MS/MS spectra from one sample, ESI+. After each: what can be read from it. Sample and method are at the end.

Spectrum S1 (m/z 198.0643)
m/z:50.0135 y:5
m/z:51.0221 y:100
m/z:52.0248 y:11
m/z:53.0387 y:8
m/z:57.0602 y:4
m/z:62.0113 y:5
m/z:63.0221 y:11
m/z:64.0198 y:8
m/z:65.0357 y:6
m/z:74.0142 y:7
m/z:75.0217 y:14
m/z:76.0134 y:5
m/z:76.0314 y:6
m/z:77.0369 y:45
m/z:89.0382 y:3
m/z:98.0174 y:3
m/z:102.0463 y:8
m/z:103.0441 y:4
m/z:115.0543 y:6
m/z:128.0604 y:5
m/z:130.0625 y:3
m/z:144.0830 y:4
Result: Tentative composition C11H8N3O+. May be an in-source fragment. It comes off at 1.3 min.
Assigned peaks: 51.0221: C4H3+ (C7H5N3O lost); 63.0221: C5H3+ (C6H5N3O lost); 77.0369: C6H5+ (C5H3N3O lost); 115.0543: C9H7+ (C2HN3O lost)

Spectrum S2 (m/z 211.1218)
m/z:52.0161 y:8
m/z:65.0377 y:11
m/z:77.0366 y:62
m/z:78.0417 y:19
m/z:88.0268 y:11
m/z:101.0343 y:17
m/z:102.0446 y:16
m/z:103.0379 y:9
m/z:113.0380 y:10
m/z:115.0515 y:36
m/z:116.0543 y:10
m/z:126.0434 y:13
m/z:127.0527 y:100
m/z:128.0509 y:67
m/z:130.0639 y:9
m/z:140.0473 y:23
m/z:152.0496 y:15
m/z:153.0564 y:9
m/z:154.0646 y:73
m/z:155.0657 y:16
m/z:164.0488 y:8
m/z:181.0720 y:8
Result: Tentative composition C14H15N2+. A better scan would help confirm this. It comes off at 1.3 min.

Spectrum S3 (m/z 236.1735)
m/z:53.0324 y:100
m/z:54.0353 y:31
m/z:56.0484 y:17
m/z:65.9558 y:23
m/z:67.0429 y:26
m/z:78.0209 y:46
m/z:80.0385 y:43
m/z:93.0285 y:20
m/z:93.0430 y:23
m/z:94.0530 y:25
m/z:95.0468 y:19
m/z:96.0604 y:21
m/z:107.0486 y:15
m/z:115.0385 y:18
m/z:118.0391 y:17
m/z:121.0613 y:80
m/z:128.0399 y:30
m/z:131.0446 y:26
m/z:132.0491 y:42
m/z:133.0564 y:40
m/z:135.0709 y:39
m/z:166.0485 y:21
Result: Tentative composition C13H22N3O+. A better scan would help confirm this. Some main peaks are unassigned, so the spectrum may be mixed. It comes off at 1.3 min.

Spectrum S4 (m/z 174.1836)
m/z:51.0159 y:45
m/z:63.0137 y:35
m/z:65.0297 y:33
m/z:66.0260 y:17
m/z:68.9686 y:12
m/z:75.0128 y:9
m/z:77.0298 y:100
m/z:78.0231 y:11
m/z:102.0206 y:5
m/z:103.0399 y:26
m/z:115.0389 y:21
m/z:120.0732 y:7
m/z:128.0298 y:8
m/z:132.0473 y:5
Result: Tentative composition C10H24NO+. A better scan would help confirm this. Some main peaks are unassigned, so the spectrum may be mixed. It comes off at 1.4 min.

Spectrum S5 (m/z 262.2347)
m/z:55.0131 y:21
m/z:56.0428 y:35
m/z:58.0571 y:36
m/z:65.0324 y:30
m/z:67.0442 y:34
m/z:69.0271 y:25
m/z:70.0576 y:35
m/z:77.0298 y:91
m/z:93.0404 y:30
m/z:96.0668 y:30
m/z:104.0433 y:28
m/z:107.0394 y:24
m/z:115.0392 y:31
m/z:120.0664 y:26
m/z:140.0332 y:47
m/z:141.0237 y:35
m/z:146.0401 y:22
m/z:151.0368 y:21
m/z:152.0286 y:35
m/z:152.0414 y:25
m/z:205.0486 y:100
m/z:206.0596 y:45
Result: Tentative composition C14H32NO3+. A better scan would help confirm this. Some main peaks are unassigned, so the spectrum may be mixed. It comes off at 1.4 min.

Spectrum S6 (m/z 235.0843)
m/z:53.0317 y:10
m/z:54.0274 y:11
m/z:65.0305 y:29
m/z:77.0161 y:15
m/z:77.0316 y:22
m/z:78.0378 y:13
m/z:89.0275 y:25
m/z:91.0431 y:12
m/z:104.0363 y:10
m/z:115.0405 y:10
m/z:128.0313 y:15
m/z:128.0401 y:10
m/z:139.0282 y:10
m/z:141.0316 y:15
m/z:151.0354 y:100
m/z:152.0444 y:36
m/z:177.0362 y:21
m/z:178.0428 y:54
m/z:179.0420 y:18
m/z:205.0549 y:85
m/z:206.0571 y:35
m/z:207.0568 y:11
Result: The ion is C15H11N2O+. A better scan would help confirm this. Some main peaks are unassigned, so the spectrum may be mixed. It comes off at 1.4 min.

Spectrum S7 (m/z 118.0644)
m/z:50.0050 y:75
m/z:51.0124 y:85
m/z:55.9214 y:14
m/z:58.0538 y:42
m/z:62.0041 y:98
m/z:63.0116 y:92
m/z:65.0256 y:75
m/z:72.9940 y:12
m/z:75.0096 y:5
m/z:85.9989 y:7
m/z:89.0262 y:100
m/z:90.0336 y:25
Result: The ion is C8H8N+. A better scan would help confirm this. Some main peaks are unassigned, so the spectrum may be mixed. It comes off at 1.4 min.

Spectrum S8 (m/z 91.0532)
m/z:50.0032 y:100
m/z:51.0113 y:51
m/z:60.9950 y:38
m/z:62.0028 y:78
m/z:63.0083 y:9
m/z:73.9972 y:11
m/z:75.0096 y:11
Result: Tentative composition C7H7+. A better scan would help confirm this. Some main peaks are unassigned, so the spectrum may be mixed. It comes off at 1.4 min.

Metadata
Source: Antarctic bacteria
Mass spectrometer: Agilent QTOF
Sample: medium: M1
Data set: Genomic and metabolomic analysis of Antarctic bacteria revealed culture and elicitation conditions for the production of antimicrobial compounds
MassIVE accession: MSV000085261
